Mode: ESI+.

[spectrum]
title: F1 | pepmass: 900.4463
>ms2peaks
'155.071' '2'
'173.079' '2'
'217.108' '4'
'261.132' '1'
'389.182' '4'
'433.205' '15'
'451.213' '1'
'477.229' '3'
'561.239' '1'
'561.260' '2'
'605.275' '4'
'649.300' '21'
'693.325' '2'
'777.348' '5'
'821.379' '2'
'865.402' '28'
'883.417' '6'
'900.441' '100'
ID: Tentative composition C40H70NO21+. Confidence 0.59. Observed at 0.4 min.
Fragment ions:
  900.441 C40H70NO21+ precursor
  883.417 C40H67O21+ loss of NH3
  865.402 C40H65O20+ loss of H2O + NH3
  821.379 C38H61O19+ loss of C2H9NO2
  605.275 C28H45O14+
  561.239 C22H41O16+
  389.182 C18H29O9+
  261.132 C12H21O6+
  217.108 C10H17O5+
  173.079 C8H13O4+
  155.071 C8H11O3+

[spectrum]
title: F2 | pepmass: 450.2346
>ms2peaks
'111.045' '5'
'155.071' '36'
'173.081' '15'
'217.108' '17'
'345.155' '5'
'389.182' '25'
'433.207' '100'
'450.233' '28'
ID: Likely 1,4,7,14,17,20-hexaoxacyclohexacosane-8,13,21,26-tetrone, O=C1CCCCC(=O)OCCOCCOC(=O)CCCCC(=O)OCCOCCO1 (C20H32O10, [M+NH4]+). Confidence 0.74. Observed at 0.4 min.
Fragment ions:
  450.233 C20H36NO10+ precursor
  433.207 C20H33O10+ loss of NH3
  389.182 C18H29O9+ loss of C2H7NO
  345.155 C16H25O8+
  217.108 C10H17O5+
  173.081 C8H13O4+
  155.071 C8H11O3+
  111.045 C6H7O2+
Ranked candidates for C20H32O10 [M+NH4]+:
  1,4,7,14,17,20-hexaoxacyclohexacosane-8,13,21,26-tetrone, O=C1CCCCC(=O)OCCOCCOC(=O)CCCCC(=O)OCCOCCO1: 74%
  other: 26%

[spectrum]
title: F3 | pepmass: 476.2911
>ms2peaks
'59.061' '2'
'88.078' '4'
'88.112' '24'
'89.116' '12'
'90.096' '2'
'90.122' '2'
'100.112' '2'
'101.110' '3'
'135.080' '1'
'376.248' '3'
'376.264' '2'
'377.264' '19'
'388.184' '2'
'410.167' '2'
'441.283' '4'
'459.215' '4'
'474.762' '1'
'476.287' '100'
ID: By mass alone: 100.112 C6H14N+, 88.112 C5H14N+, 59.061 C2H7N2+. Observed at 0.6 min.

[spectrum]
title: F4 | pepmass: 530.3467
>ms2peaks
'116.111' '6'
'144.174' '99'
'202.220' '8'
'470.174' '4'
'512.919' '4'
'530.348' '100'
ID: Formula candidates: C31H48NO6+ (48% of fragment height). By mass alone: 144.174 C9H22N+. Observed at 0.6 min.

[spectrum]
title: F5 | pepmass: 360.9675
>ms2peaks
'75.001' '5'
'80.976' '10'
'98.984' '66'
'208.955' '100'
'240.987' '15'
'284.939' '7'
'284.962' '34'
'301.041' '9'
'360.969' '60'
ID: Likely inorganic or metal-containing ion. Confidence 0.80. Observed at 0.6 min.

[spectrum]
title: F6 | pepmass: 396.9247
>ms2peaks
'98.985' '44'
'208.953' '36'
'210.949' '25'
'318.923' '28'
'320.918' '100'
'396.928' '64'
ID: Likely inorganic or metal-containing ion. Confidence 0.80. Observed at 0.7 min.

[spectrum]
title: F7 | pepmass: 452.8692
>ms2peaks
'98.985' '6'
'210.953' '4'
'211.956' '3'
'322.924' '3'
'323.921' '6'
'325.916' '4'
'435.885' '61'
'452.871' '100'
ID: Likely inorganic or metal-containing ion. Confidence 0.80. Observed at 0.7 min.

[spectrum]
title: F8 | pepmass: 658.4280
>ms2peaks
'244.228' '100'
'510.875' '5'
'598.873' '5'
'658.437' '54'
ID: Formula candidates: C38H60NO8+ (58% of fragment height). Observed at 0.7 min.

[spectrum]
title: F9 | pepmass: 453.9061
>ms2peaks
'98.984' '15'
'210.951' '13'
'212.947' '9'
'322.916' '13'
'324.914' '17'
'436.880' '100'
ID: Likely inorganic or metal-containing ion. Confidence 0.80. Observed at 0.7 min.

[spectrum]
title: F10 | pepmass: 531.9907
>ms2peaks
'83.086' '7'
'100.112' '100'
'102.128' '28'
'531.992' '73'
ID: By mass alone: 102.128 C6H16N+, 100.112 C6H14N+, 83.086 C6H11+. Observed at 0.7 min.

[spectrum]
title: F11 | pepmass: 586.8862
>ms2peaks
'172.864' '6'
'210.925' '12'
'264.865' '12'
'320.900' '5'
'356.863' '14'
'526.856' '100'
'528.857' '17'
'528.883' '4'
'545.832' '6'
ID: Likely inorganic or metal-containing ion. Confidence 0.80. Observed at 0.7 min.

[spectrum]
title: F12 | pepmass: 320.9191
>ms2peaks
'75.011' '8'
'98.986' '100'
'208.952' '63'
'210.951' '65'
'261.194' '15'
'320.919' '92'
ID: Likely inorganic or metal-containing ion. Confidence 0.80. Observed at 0.8 min.

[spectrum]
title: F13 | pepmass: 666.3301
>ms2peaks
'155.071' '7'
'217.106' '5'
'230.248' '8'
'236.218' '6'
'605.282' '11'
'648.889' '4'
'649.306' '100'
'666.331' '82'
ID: Ion C30H52NO15+, likely [M+NH4]+ of C30H48O15; structure open. Confidence 0.73. Observed at 0.8 min.
Fragment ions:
  666.331 C30H52NO15+ precursor
  649.306 C30H49O15+ loss of NH3
  605.282 C28H45O14+ loss of C2H7NO
  230.248 C14H32NO+
  217.106 C10H17O5+
  155.071 C8H11O3+
Ranked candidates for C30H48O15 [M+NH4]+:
  O=C1CCCCC(=O)OCCOCCOC(=O)CCCCC(=O)OCCOCCOC(=O)CCCCC(=O)OCCOCCO1 (in silico): 20%
  other: 80%

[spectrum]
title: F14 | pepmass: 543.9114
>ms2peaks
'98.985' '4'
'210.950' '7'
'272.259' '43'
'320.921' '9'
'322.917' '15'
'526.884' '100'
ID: Likely inorganic or metal-containing ion. Confidence 0.80. Observed at 0.9 min.

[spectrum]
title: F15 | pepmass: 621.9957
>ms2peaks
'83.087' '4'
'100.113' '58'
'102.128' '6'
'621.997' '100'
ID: By mass alone: 102.128 C6H16N+, 100.113 C6H14N+, 83.087 C6H11+. Observed at 1.0 min.

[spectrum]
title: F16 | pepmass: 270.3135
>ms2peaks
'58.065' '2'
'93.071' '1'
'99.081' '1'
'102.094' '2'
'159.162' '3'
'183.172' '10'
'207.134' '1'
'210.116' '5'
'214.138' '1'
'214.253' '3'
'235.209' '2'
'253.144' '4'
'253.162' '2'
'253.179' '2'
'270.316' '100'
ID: Losses from the precursor: C4H8 to 214.253. By mass alone: 58.065 C3H8N+. Observed at 1.1 min.

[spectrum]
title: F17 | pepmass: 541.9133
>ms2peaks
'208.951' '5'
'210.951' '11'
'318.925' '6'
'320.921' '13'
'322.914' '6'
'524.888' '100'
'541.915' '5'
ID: Likely inorganic or metal-containing ion. Confidence 0.80. Observed at 1.1 min.

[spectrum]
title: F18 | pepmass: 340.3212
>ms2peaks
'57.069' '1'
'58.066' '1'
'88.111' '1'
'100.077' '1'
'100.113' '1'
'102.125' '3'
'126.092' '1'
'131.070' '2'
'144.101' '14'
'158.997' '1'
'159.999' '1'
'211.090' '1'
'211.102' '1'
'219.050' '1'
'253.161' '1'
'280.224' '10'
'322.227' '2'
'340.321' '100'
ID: By mass alone: 88.111 C5H14N+, 57.069 C4H9+. Observed at 1.2 min.

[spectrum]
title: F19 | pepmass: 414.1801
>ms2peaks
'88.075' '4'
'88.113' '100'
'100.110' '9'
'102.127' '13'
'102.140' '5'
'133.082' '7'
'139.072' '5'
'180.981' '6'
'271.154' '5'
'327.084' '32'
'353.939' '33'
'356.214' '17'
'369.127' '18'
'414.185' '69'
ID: By mass alone: 102.127 C6H16N+, 88.113 C5H14N+. Observed at 1.3 min.

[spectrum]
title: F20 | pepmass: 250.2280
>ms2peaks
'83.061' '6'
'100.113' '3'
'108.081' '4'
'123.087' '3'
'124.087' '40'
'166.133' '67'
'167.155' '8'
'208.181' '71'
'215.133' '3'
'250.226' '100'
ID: Ion C15H28N3+, likely [M+H]+ of C15H27N3; structure open. Confidence 0.86. Observed at 1.4 min.
Fragment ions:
  250.226 C15H28N3+ precursor
  208.181 C12H22N3+ loss of C3H6
  167.155 C10H19N2+ loss of C5H9N
  166.133 C9H16N3+ loss of C6H12
  124.087 C6H10N3+
  108.081 C7H10N+
  100.113 C6H14N+
  83.061 C4H7N2+

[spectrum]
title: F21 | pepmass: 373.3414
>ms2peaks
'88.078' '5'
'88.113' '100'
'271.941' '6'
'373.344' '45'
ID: Formula candidates: C21H45N2O3+ (54% of fragment height). By mass alone: 88.113 C5H14N+. Observed at 1.5 min.

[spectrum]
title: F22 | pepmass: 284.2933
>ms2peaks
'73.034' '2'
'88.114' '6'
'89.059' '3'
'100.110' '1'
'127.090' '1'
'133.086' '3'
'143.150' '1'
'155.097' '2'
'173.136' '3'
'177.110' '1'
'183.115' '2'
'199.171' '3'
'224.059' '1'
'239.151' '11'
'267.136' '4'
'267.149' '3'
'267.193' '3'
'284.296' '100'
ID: Tentative composition C18H38NO+. Observed at 1.5 min.

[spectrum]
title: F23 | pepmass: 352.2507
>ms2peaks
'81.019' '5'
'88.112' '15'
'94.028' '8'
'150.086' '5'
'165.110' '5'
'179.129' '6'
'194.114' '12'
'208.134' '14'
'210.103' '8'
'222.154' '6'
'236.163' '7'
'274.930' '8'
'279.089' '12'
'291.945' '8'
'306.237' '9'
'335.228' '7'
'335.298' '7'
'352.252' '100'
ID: By mass alone: 88.112 C5H14N+. Observed at 1.6 min.

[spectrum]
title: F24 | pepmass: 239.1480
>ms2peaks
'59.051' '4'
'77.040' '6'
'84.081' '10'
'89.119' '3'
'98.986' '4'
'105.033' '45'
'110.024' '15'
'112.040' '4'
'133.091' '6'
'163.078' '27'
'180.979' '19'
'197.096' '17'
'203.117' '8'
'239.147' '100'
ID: By mass alone: 84.081 C5H10N+. Often a marker: 84.081 (lysine or pipecolate immonium); isomers are possible. Observed at 1.7 min.

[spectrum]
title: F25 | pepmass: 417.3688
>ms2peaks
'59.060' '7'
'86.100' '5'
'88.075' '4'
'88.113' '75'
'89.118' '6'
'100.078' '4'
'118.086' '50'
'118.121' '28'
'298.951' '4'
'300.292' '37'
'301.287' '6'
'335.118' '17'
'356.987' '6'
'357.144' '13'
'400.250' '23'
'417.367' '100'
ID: Tentative composition C23H49N2O4+. This ion alone may not settle the call. Confidence 0.61. Observed at 1.7 min.
Fragment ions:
  417.367 C23H49N2O4+ precursor
  300.292 C18H38NO2+
  118.121 C6H16NO+
  118.086 C5H12NO2+
  88.113 C5H14N+
  88.075 C4H10NO+
  59.060 C2H7N2+

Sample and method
Sample metadata: run type: standard; material: lipid standards
Study: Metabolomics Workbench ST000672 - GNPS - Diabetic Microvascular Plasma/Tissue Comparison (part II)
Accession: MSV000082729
